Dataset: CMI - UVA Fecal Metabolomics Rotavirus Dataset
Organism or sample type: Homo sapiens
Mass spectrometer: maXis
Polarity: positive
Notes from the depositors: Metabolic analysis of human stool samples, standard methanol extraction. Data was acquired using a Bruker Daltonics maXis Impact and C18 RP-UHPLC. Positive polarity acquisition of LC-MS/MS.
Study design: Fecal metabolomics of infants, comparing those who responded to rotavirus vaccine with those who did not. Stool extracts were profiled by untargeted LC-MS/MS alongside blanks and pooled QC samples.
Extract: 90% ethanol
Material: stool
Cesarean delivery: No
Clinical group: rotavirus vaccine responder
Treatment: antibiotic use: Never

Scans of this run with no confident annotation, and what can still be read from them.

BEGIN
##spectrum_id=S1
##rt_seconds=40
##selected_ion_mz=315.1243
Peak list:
	105.0321(269)
	123.0447(50) C7H7O2+ (C11H12O3 lost)
	146.0589(48)
	148.0744(81)
	149.0592(1000) C9H9O2+ (C9H10O3 lost)
	150.0570(70)
	165.0555(47) C9H9O3+ (C9H10O2 lost)
	169.0376(154)
	169.0986(62)
	210.0876(43)
	250.1067(205)
	278.1009(136)
	296.1189(140)
END
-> Likely formula C18H18O5 ([M+H]+, ion C18H19O5+). This scan alone may not settle the call. (p = 0.78).
Ranked candidates for C18H18O5 [M+H]+: Diethylene glycol dibenzoate, O=C(OCCOCCOC(=O)c1ccccc1)c1ccccc1 0.31; not listed 0.69

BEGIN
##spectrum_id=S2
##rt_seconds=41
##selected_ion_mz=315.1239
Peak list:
	77.0378(59)
	105.0333(437) C7H5O+
	119.0458(57)
	121.0668(53)
	123.0402(44)
	136.0746(75)
	149.0607(1000) C9H9O2+ (C9H10O3 lost)
	150.0636(155)
	154.0869(42)
	160.0759(66)
	169.0351(205)
	250.1112(143)
	296.1172(293)
	297.1159(143)
	298.1263(41)
END
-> Likely formula C18H18O5 ([M+H]+, ion C18H19O5+). (p = 0.84).
Ranked candidates for C18H18O5 [M+H]+: Diethylene glycol dibenzoate, O=C(OCCOCCOC(=O)c1ccccc1)c1ccccc1 0.42; not listed 0.58

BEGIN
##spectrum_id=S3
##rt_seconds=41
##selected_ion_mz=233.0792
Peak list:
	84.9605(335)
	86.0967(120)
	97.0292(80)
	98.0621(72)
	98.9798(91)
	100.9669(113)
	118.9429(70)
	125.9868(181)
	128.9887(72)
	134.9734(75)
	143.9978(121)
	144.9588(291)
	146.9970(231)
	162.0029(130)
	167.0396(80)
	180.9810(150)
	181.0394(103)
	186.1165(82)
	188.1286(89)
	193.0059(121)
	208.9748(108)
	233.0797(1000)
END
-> By mass alone: 97.0292 C5H5O2+, 86.0967 C5H12N+. Often a marker: 86.0967 (leucine or isoleucine immonium); isomers are possible. No formula scored well. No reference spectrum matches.

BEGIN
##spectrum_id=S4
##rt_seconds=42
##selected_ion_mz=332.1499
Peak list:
	105.0352(111)
	149.0604(1000) C9H9O2+ (C9H13NO3 lost)
	150.0635(171)
END
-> The ion is C18H22NO5+. This scan alone may not settle the call. (p = 0.96)

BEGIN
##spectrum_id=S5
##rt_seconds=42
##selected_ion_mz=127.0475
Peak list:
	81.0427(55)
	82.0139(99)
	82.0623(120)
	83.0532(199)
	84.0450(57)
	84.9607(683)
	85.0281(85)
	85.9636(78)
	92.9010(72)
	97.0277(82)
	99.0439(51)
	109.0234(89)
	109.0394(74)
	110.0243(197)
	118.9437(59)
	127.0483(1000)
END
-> No formula scored well. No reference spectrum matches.

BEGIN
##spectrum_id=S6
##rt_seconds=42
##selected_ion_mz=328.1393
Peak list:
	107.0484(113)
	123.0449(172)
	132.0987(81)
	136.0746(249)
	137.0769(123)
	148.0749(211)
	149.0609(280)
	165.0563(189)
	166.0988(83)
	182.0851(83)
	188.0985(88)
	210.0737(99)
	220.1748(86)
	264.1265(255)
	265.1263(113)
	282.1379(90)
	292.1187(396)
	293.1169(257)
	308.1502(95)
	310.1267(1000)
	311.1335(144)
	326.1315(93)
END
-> Tentative composition C15H22NO7+.

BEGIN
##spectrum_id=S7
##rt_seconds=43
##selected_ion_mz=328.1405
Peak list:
	105.0376(140)
	114.0598(96)
	120.0550(92)
	123.0439(191) C7H7O2+
	123.1210(101)
	132.1045(99)
	136.0775(255)
	137.0674(131)
	147.0471(144)
	148.0743(148)
	149.0610(150) C9H9O2+ (C6H13NO5 lost)
	182.0768(92)
	187.7825(105)
	194.0859(96)
	227.0112(103)
	264.1205(275)
	282.1323(267)
	292.1188(146) C15H18NO5+ (2 H2O lost)
	293.1245(175)
	310.1292(1000) C15H20NO6+ (H2O lost)
	311.1333(160)
	326.1169(123)
END
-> Tentative composition C15H22NO7+. (p = 0.89)

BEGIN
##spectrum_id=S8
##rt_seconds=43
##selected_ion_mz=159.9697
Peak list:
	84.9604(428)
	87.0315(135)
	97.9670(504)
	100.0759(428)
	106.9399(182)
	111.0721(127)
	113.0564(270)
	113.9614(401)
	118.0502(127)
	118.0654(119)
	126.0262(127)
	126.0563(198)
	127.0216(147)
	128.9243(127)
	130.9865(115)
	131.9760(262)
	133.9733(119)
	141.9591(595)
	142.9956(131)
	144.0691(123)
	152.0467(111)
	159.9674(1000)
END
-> Neutral losses: H2O to 141.9591. No formula scored well. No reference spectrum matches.

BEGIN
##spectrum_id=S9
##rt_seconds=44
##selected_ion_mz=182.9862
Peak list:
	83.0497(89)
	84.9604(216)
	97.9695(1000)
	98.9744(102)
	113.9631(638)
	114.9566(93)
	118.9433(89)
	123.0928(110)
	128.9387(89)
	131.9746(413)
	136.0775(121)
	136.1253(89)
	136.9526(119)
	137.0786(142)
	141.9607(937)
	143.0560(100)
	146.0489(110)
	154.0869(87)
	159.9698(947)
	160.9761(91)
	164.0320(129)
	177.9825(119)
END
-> Likely inorganic or metal-containing ion. (p = 0.80)

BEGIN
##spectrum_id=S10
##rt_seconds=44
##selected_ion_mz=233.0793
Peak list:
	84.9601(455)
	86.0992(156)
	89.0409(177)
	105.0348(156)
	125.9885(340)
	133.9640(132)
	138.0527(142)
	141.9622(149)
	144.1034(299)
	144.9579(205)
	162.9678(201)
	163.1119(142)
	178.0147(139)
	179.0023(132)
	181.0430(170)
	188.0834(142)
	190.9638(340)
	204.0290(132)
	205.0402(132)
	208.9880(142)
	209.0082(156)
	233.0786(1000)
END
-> The ion is C11H14NaO4+. This ion alone may not settle the call. Some main peaks are unassigned, so the spectrum may be mixed.

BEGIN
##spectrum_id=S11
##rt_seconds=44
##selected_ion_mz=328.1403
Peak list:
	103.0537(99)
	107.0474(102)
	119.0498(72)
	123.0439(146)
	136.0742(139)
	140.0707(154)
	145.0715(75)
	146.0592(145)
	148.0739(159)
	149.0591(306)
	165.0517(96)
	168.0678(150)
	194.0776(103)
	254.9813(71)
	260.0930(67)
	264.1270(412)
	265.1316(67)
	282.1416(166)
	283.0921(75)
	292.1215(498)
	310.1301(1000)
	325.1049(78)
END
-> The ion is C15H22NO7+. This scan alone may not settle the call.

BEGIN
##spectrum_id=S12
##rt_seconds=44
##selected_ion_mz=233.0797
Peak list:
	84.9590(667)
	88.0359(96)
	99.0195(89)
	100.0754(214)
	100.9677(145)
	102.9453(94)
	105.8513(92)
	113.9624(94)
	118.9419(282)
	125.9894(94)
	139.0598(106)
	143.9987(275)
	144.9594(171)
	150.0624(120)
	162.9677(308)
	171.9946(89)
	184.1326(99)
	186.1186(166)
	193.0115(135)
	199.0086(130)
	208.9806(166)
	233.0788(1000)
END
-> Tentative composition C11H14NaO4+. This ion alone may not settle the call. Some main peaks are unassigned, so the spectrum may be mixed.

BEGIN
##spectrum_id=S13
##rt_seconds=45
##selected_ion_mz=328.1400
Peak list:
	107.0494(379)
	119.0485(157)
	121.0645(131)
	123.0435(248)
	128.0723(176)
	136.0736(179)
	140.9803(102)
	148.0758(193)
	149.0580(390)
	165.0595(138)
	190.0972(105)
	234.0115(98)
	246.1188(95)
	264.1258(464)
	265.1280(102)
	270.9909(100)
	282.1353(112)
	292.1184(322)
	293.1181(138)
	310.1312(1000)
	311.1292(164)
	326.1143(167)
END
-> Tentative composition C15H22NO7+.

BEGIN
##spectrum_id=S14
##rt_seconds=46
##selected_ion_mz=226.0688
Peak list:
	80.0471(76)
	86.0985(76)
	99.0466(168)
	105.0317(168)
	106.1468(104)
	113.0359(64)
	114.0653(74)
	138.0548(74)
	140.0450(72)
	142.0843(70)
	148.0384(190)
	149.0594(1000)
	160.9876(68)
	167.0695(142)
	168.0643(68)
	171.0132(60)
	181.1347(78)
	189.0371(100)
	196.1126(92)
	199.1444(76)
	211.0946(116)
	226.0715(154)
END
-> Tentative composition C8H13NNaO5+. This ion alone may not settle the call. Some main peaks are unassigned, so the spectrum may be mixed.

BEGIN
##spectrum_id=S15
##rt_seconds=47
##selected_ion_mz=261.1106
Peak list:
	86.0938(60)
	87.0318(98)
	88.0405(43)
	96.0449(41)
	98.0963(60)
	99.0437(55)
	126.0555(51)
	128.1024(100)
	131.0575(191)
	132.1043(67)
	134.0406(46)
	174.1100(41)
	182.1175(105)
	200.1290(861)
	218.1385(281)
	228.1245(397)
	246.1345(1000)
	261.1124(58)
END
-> Tentative composition C13H18NaO4+. This ion alone may not settle the call. Some main peaks are unassigned, so the spectrum may be mixed.
